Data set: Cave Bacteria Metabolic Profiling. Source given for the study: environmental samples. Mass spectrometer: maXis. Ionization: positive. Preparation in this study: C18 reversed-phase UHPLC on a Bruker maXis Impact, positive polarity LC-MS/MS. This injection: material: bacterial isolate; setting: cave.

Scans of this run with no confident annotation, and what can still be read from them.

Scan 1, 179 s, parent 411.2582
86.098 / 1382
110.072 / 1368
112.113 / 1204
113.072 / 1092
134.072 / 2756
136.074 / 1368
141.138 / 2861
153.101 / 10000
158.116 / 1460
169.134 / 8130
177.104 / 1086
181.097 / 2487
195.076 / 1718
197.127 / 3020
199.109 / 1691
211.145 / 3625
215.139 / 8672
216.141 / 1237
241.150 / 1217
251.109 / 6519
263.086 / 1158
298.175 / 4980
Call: Likely formula C20H34N4O5 ([M+H]+, ion C20H35N4O5+). A better scan would help confirm this. Confidence 0.80.
Peaks:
- 298.175 = C14H24N3O4+
- 241.150 = C7H21N4O5+
- 215.139 = C10H19N2O3+
- 211.145 = C11H19N2O2+
- 199.109 = C9H15N2O3+
- 197.127 = C10H17N2O2+
- 195.076 = C9H11N2O3+
- 181.097 = C9H13N2O2+
- 177.104 = C10H13N2O+
- 169.134 = C9H17N2O+
- 153.101 = C8H13N2O+
- 141.138 = C8H17N2+
- 134.072 = C7H8N3+
- 113.072 = C5H9N2O+
- 112.113 = C7H14N+
- 110.072 = C5H8N3+

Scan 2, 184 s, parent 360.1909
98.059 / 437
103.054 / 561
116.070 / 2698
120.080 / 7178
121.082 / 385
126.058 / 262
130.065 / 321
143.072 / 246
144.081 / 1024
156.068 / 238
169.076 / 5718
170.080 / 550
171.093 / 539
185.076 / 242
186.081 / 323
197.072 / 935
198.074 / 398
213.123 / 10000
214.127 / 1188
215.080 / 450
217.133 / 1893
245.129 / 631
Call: Likely Phe-Pro-Pro, NC(Cc1ccccc1)C(=O)N1CCCC1C(=O)N1CCCC1C(=O)O or a close isomer (C19H25N3O4, [M+H]+). Likely class: Polypeptides. Confidence 0.72.
Peaks:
- 245.129 = C14H17N2O2+
- 217.133 = C13H17N2O+
- 215.080 = C12H11N2O2+
- 213.123 = C10H17N2O3+
- 197.072 = C12H9N2O+
- 171.093 = C11H11N2+
- 169.076 = C11H9N2+
- 144.081 = C10H10N+
- 120.080 = C8H10N+
- 116.070 = C5H10NO2+
- 103.054 = C8H7+
- 98.059 = C5H8NO+
Candidates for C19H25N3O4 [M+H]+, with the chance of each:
- 0.72 Phe-Pro-Pro, NC(Cc1ccccc1)C(=O)N1CCCC1C(=O)N1CCCC1C(=O)O
- 0.28 other

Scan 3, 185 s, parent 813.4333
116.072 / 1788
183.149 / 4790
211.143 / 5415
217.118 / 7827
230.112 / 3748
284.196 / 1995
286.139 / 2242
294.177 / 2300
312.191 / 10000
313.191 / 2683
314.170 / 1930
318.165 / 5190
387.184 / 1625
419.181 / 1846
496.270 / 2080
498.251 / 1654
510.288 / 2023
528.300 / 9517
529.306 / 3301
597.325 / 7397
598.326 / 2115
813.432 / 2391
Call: Likely formula C36H60N8O13 ([M+H]+, ion C36H61N8O13+). Confidence 0.79.
Peaks:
- 813.432 = precursor
- 294.177 = C10H24N5O5+
- 183.149 = C10H19N2O+
- 116.072 = C5H10NO2+
